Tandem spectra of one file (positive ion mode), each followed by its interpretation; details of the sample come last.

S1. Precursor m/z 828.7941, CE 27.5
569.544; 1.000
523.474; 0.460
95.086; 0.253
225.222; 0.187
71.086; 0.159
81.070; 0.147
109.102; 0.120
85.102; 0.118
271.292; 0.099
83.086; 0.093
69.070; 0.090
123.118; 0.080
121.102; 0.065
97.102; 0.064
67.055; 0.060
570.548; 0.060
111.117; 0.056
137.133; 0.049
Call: By mass alone: 123.118 C9H15+, 121.102 C9H13+, 111.117 C8H15+, 109.102 C8H13+, 97.102 C7H13+, 95.086 C7H11+, 85.102 C6H13+, 83.086 C6H11+, 81.070 C6H9+, 71.086 C5H11+, 69.070 C5H9+, 67.055 C5H7+. Observed at 20.8 min.

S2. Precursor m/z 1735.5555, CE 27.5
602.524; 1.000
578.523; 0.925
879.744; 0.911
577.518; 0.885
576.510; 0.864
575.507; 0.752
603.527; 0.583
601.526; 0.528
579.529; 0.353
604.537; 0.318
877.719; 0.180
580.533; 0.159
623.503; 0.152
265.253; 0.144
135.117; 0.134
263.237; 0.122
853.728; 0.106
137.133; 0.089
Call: Ion formula probably C110H208NO12+. This ion alone may not settle the call. Much of the strong signal is not assigned to this ion. Observed at 20.9 min.

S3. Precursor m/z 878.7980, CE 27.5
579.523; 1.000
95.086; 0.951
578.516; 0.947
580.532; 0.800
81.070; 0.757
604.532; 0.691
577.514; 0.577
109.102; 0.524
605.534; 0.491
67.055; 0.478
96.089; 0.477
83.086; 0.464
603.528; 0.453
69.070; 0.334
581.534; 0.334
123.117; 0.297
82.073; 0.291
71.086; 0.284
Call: By mass alone: 123.117 C9H15+, 109.102 C8H13+, 95.086 C7H11+, 83.086 C6H11+, 81.070 C6H9+, 71.086 C5H11+, 69.070 C5H9+, 67.055 C5H7+. Observed at 20.8 min.

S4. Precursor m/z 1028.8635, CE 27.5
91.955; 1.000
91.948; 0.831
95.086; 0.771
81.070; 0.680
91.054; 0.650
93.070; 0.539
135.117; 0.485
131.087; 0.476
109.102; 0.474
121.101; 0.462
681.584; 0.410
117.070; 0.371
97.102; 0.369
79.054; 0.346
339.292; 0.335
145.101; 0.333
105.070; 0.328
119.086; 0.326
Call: Ion formula C67H114NO6+; adduct and structure open. Class: Glycerolipids. Observed at 20.9 min.
Fragment ions: m/z 681.584 C45H77O4+ | m/z 339.292 C21H39O3+ | m/z 145.101 C11H13+ | m/z 135.117 C10H15+ | m/z 131.087 C10H11+ | m/z 121.101 C9H13+ | m/z 119.086 C9H11+ | m/z 117.070 C9H9+ | m/z 109.102 C8H13+ | m/z 105.070 C8H9+ | m/z 97.102 C7H13+ | m/z 95.086 C7H11+ | m/z 93.070 C7H9+ | m/z 91.054 C7H7+ | m/z 81.070 C6H9+ | m/z 79.054 C6H7+

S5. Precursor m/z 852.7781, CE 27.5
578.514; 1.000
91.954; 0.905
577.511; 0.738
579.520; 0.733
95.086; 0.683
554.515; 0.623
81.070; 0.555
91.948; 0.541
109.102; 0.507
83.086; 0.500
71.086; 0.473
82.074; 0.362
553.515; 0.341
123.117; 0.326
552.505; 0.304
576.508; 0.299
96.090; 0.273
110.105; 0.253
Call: By mass alone: 123.117 C9H15+, 109.102 C8H13+, 95.086 C7H11+, 83.086 C6H11+, 81.070 C6H9+, 71.086 C5H11+. Observed at 20.8 min.

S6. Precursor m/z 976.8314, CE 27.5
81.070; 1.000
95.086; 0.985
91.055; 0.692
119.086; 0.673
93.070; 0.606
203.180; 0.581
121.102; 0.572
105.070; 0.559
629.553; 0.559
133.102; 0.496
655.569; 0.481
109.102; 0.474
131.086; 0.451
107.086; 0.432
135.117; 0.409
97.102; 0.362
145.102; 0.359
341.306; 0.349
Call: Ion formula probably C63H108NO6+. Observed at 20.9 min.

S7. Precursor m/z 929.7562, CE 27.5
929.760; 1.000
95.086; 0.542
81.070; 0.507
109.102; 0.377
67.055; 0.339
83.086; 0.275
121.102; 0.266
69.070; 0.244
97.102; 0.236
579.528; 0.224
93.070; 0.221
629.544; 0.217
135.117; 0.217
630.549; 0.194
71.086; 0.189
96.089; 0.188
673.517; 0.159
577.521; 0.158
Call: Ion formula probably C59H102NaO6+. The spectrum may be mixed. Observed at 20.9 min.
Fragment ions: m/z 929.760 precursor | m/z 673.517 C43H70NaO4+ | m/z 135.117 C10H15+ | m/z 121.102 C9H13+ | m/z 109.102 C8H13+ | m/z 97.102 C7H13+ | m/z 95.086 C7H11+ | m/z 93.070 C7H9+ | m/z 83.086 C6H11+ | m/z 81.070 C6H9+ | m/z 71.086 C5H11+ | m/z 69.070 C5H9+ | m/z 67.055 C5H7+

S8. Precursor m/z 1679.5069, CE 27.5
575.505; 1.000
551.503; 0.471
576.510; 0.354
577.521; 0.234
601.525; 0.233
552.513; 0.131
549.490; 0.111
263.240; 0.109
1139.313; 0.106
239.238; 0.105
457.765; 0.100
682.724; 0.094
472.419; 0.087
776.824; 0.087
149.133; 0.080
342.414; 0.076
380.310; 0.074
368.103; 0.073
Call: Ion formula C106H200NO12+; adduct and structure open. This ion alone may not settle the call. Much of the strong signal is not assigned to this ion. Observed at 20.8 min.

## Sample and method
Organism: Mus musculus
Mass spectrometer: Thermo Q Exactive Orbitrap
Study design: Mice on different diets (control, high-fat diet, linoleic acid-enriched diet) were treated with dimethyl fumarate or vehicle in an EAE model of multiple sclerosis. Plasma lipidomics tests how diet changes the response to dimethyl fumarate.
This injection: material: blood plasma; treatment: dimethyl fumarate; medium: high-fat diet; diet: HFD; sample source: Plasma
Project: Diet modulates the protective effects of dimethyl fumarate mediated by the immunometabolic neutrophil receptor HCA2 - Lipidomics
